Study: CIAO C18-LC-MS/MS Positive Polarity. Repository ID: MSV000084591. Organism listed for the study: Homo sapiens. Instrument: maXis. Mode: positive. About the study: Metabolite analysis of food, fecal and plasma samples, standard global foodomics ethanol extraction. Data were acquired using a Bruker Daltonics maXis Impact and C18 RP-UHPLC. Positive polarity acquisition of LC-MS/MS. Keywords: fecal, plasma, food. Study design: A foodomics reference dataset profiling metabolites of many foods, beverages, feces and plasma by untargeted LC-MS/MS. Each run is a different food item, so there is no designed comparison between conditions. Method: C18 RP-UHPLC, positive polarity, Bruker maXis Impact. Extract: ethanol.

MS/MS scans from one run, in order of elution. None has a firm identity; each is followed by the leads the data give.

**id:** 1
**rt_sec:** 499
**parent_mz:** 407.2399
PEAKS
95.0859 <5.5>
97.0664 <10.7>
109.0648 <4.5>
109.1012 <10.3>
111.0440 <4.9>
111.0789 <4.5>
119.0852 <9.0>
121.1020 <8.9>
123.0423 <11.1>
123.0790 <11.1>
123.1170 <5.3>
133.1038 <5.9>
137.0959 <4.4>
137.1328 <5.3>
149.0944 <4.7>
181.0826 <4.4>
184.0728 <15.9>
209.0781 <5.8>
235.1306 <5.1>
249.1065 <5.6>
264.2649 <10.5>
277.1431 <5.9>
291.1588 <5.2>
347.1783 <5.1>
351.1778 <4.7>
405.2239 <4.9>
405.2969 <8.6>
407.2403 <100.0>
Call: Precursor loses C4H8 to 351.1778. By mass alone: 137.1328 C10H17+, 137.0959 C9H13O+, 123.1170 C9H15+, 119.0852 C9H11+, 111.0440 C6H7O2+, 109.1012 C8H13+, 109.0648 C7H9O+, 95.0859 C7H11+.

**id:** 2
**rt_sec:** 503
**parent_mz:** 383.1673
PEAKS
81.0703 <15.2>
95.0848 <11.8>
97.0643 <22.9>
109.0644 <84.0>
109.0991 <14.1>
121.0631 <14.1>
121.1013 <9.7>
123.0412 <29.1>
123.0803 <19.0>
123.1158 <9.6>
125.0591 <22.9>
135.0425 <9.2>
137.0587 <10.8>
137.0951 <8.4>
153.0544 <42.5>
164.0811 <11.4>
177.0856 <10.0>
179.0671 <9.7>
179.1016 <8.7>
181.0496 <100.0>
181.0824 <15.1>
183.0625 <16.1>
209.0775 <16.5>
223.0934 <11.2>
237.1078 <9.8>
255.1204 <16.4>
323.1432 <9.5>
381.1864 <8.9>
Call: By mass alone: 153.0544 C8H9O3+, 121.1013 C9H13+, 109.0644 C7H9O+, 81.0703 C6H9+.

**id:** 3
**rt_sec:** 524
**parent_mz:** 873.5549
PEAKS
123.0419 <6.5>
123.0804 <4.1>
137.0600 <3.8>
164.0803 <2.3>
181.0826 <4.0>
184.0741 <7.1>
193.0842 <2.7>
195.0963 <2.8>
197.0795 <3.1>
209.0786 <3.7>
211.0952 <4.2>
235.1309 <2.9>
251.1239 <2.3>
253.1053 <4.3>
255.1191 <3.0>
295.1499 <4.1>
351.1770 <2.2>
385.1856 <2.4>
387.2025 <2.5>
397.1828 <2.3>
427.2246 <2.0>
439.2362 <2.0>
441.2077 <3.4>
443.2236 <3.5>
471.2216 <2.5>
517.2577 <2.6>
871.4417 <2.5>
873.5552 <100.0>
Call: No confident match or formula.

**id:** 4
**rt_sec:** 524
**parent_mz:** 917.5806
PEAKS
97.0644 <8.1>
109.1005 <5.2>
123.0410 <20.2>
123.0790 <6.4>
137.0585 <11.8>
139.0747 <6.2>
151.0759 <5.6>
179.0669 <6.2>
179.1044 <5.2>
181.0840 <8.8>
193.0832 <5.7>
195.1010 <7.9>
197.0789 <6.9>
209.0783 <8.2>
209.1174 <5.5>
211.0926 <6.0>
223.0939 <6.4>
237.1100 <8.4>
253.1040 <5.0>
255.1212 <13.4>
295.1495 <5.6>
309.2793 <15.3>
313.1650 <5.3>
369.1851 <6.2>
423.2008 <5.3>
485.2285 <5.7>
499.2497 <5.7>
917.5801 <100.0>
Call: By mass alone: 151.0759 C9H11O2+, 97.0644 C6H9O+.

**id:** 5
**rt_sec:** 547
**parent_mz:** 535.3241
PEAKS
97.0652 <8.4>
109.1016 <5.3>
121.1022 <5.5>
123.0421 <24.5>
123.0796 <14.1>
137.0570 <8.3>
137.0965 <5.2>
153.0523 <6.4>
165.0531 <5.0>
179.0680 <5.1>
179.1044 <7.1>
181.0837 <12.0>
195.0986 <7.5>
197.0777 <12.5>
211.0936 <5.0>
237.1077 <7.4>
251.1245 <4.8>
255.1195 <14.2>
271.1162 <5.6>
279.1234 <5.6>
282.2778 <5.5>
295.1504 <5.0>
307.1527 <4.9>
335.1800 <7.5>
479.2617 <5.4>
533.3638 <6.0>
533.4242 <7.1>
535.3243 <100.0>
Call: C28H48NaO8+; most likely C28H48O8 as [M+Na]+. No structure assigned. Another ion of the same compound would help confirm this. Confidence 0.77.
Annotated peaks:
97.0652 = C6H9O+
109.1016 = C8H13+
137.0965 = C9H13O+
153.0523 = C6H10NaO3+
165.0531 = C7H10NaO3+
179.0680 = C8H12NaO3+
179.1044 = C9H16NaO2+
211.0936 = C9H16NaO4+
251.1245 = C12H20NaO4+
279.1234 = C15H19O5+
307.1527 = C15H24NaO5+
479.2617 = C24H40NaO8+ (C4H8 lost)
535.3243 = precursor

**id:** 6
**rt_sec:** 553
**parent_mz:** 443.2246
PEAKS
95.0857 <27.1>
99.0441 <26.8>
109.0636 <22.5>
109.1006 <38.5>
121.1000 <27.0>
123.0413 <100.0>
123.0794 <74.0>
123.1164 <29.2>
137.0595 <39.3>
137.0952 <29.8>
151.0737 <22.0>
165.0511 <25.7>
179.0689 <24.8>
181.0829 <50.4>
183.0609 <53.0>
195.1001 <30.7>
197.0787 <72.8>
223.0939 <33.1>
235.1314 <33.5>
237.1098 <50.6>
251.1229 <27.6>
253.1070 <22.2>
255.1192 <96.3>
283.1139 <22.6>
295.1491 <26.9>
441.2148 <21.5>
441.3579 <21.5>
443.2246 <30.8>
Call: C20H36NaO9+; most likely C20H36O9 as [M+Na]+. No structure assigned. Confidence 0.70.
Annotated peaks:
95.0857 = C7H11+
99.0441 = C5H7O2+
109.1006 = C8H13+
123.1164 = C9H15+
137.0952 = C9H13O+
151.0737 = C7H12NaO2+
223.0939 = C10H16NaO4+
235.1314 = C12H20NaO3+
443.2246 = precursor

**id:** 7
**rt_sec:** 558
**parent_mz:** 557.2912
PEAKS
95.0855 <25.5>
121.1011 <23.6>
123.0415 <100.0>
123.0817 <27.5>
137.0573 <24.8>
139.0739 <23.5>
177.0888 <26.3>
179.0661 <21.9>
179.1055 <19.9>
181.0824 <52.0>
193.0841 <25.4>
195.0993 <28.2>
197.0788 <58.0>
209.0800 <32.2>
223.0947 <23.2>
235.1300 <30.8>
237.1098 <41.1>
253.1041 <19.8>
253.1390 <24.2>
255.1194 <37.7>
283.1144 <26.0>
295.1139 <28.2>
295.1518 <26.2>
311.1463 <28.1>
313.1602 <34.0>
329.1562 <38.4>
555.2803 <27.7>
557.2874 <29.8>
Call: By mass alone: 121.1011 C9H13+, 95.0855 C7H11+.

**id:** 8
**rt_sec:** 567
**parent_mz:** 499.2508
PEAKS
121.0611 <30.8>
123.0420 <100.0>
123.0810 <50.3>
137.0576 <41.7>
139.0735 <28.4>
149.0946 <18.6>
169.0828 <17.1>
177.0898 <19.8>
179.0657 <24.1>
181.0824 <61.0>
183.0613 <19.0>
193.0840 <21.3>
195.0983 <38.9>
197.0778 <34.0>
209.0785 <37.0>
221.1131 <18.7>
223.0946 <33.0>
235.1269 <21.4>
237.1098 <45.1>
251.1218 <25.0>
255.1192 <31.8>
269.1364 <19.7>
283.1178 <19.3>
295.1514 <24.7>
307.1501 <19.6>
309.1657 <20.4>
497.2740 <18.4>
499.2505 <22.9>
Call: C23H40NaO10+; most likely C23H40O10 as [M+Na]+. No structure assigned. A better scan would help confirm this. Confidence 0.71.
Annotated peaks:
139.0735 = C6H12NaO2+
149.0946 = C8H14NaO+
169.0828 = C7H14NaO3+
223.0946 = C10H16NaO4+
269.1364 = C12H22NaO5+
283.1178 = C14H19O6+
295.1514 = C14H24NaO5+
499.2505 = precursor

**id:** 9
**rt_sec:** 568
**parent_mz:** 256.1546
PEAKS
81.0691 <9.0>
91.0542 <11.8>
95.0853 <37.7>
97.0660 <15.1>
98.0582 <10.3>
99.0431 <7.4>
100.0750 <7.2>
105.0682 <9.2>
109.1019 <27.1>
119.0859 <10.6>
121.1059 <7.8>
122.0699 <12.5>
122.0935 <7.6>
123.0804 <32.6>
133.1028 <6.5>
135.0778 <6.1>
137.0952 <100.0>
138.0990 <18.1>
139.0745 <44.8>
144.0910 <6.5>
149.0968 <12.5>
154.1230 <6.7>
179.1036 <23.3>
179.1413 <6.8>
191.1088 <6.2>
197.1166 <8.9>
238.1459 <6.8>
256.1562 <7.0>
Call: Best ion formula, uncertain: C13H22NO4+. A better scan would help confirm this. Confidence 0.89.
Annotated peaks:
81.0691 = C6H9+
91.0542 = C7H7+
95.0853 = C7H11+
99.0431 = C5H7O2+
100.0750 = C5H10NO+
109.1019 = C8H13+
119.0859 = C9H11+
137.0952 = C9H13O+
139.0745 = C8H11O2+
149.0968 = C10H13O+
154.1230 = C9H16NO+
197.1166 = C11H17O3+ (C2H5NO lost)
256.1562 = precursor

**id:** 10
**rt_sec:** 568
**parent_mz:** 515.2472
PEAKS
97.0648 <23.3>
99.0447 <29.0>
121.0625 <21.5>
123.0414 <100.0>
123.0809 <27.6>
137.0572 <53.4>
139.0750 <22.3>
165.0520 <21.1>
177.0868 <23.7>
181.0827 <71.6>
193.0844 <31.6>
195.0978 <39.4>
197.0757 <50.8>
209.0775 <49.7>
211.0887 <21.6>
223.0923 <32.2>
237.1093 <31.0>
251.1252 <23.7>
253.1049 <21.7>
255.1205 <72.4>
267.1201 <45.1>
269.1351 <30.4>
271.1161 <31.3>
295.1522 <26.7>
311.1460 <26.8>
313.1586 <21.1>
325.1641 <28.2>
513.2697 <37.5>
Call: Best ion formula, uncertain: C23H40NaO11+. A better scan would help confirm this. Confidence 0.73.
Annotated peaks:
97.0648 = C6H9O+
99.0447 = C5H7O2+
121.0625 = C6H10NaO+
139.0750 = C8H11O2+
165.0520 = C7H10NaO3+
251.1252 = C12H20NaO4+
253.1049 = C11H18NaO5+
267.1201 = C12H20NaO5+
269.1351 = C12H22NaO5+
271.1161 = C11H20NaO6+
295.1522 = C14H24NaO5+
311.1460 = C14H24NaO6+
325.1641 = C17H25O6+

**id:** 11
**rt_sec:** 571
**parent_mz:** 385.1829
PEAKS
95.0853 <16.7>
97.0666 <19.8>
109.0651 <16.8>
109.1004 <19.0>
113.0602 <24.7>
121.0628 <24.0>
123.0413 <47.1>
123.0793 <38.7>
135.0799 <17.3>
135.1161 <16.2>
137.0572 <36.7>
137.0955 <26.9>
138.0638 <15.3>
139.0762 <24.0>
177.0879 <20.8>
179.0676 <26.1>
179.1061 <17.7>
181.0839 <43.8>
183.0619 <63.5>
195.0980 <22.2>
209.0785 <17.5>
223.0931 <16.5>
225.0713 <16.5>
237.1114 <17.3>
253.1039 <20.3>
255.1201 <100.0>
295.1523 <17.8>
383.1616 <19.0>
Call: By mass alone: 113.0602 C6H9O2+, 109.0651 C7H9O+, 95.0853 C7H11+.

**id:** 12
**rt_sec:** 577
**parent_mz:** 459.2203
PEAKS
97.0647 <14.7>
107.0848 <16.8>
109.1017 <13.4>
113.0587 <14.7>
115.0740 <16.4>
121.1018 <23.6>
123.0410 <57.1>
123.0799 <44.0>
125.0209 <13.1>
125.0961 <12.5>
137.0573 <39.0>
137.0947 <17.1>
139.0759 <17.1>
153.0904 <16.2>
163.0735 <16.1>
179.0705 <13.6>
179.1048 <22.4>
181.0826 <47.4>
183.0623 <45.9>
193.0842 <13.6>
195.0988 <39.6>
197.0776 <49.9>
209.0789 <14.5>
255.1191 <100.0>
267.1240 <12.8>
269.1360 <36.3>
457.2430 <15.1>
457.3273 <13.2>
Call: By mass alone: 139.0759 C8H11O2+, 125.0961 C8H13O+, 121.1018 C9H13+, 109.1017 C8H13+, 97.0647 C6H9O+.

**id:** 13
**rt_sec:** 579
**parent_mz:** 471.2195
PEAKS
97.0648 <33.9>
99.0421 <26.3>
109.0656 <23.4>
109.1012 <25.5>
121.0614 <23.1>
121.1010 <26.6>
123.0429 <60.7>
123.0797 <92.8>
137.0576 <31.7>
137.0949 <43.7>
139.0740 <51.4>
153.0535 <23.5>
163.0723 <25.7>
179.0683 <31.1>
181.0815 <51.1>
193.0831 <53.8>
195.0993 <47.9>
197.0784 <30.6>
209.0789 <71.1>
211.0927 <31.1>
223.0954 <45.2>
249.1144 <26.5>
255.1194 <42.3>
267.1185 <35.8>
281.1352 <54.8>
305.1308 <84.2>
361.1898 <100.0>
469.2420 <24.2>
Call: By mass alone: 121.1010 C9H13+, 109.1012 C8H13+, 97.0648 C6H9O+.

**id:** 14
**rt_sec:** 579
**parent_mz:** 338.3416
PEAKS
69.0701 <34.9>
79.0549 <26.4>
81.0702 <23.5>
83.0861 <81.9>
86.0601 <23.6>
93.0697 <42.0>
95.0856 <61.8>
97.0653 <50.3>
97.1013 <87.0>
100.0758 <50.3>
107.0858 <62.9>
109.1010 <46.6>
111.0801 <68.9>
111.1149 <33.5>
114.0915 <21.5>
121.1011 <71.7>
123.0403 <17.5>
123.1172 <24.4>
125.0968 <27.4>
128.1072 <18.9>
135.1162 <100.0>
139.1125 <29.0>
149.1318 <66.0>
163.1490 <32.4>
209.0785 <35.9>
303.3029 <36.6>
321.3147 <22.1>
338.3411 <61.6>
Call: C22H44NO+; most likely C22H43NO as [M+H]+. No structure assigned. Class: Fatty Acyls. Confidence 0.95.
Annotated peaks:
69.0701 = C5H9+
79.0549 = C6H7+
81.0702 = C6H9+
83.0861 = C6H11+
86.0601 = C4H8NO+
93.0697 = C7H9+
95.0856 = C7H11+
97.0653 = C6H9O+
97.1013 = C7H13+
100.0758 = C5H10NO+
107.0858 = C8H11+
109.1010 = C8H13+
111.0801 = C7H11O+
114.0915 = C6H12NO+
121.1011 = C9H13+
123.1172 = C9H15+
125.0968 = C8H13O+
128.1072 = C7H14NO+
135.1162 = C10H15+
139.1125 = C9H15O+
149.1318 = C11H17+
163.1490 = C12H19+
321.3147 = C22H41O+ (NH3 lost)
338.3411 = precursor

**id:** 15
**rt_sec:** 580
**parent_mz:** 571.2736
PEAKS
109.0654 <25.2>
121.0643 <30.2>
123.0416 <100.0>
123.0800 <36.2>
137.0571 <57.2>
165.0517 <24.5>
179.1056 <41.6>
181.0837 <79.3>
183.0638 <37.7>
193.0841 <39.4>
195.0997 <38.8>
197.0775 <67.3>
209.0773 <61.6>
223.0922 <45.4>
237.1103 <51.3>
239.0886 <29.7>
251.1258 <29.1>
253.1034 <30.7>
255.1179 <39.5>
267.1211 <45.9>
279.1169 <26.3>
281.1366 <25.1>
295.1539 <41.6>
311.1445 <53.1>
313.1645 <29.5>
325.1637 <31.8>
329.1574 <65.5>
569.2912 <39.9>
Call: Not annotated.

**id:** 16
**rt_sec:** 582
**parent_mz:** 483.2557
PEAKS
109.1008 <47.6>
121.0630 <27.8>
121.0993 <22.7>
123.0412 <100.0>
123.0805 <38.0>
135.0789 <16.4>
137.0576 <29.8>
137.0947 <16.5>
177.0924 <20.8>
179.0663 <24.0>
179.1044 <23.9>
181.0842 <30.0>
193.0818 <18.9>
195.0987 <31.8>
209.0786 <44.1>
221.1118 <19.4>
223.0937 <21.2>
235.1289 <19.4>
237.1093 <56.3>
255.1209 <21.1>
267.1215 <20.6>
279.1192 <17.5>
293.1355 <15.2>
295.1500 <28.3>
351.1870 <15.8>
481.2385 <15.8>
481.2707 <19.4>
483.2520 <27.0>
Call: By mass alone: 109.1008 C8H13+.

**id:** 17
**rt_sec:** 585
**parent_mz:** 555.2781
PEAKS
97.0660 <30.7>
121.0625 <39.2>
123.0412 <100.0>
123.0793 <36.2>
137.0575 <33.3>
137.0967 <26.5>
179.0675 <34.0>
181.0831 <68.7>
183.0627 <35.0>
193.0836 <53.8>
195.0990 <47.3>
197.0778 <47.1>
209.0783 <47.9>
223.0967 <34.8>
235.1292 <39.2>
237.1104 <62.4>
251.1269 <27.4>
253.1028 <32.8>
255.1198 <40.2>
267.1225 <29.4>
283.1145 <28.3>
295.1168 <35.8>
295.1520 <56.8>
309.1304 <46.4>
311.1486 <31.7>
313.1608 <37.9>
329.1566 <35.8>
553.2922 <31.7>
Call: No annotation.

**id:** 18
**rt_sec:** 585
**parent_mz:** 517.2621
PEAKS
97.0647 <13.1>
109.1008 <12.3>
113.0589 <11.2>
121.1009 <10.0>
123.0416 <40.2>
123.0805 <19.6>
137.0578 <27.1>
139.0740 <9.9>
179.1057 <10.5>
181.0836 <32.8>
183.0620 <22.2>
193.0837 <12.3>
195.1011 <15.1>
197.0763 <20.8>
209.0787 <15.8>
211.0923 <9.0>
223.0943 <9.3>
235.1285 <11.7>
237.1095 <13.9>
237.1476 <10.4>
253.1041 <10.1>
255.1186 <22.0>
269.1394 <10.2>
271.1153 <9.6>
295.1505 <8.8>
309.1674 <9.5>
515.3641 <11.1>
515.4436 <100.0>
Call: By mass alone: 121.1009 C9H13+, 109.1008 C8H13+, 97.0647 C6H9O+.

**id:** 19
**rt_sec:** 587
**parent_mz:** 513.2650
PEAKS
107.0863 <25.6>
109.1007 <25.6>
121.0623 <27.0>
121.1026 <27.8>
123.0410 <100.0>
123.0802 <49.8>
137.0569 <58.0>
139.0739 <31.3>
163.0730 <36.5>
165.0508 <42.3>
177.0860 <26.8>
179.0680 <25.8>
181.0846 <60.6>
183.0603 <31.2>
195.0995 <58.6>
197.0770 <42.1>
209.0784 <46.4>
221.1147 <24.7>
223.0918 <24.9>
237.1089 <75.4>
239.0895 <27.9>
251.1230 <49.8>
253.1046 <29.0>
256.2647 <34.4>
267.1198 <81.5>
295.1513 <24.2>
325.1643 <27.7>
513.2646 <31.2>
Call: By mass alone: 109.1007 C8H13+.
